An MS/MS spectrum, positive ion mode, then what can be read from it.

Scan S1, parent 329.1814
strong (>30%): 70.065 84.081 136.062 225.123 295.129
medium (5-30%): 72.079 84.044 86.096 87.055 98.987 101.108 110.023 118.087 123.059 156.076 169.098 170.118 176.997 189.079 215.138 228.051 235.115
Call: Best ion formula, uncertain: C14H25N4O5+. This scan alone may not settle the call. Confidence 0.72. Elutes at 303 s.
Assigned peaks: 70.065: C4H8N+ | 84.081: C5H10N+ | 86.096: C5H12N+ | 87.055: C3H7N2O+ | 101.108: C5H13N2+ | 110.023: C5H4NO2+ | 118.087: C5H12NO2+ | 169.098: C8H13N2O2+ | 170.118: C9H16NO2+ | 215.138: C10H19N2O3+ | 225.123: C11H17N2O3+
Candidates for C14H24N4O5 [M+H]+, with the chance of each: Asn-Pro-Val, CC(C)C(NC(=O)C1CCCN1C(=O)C(N)CC(N)=O)C(=O)O 9% | CC(C)C(N)C(=O)N1CCCC1C(=O)NCC(=O)NCC(=O)O 7% | CC(C)C(N)C(=O)NCC(=O)N1CCCC1C(=O)NCC(=O)O 3% | none of these 81%

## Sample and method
Species: Pseudomonas aeruginosa
Acquired on: timsTOF Pro
Study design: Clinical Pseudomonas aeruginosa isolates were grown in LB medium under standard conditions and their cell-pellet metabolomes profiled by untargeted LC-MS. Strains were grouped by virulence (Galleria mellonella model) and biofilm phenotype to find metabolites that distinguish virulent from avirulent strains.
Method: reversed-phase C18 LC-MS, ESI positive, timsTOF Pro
Medium: LB medium
Time: grown to OD600 about 2
Material: bacterial cell pellet
Strain: isolate Psae1439
Extract: methanol
Project: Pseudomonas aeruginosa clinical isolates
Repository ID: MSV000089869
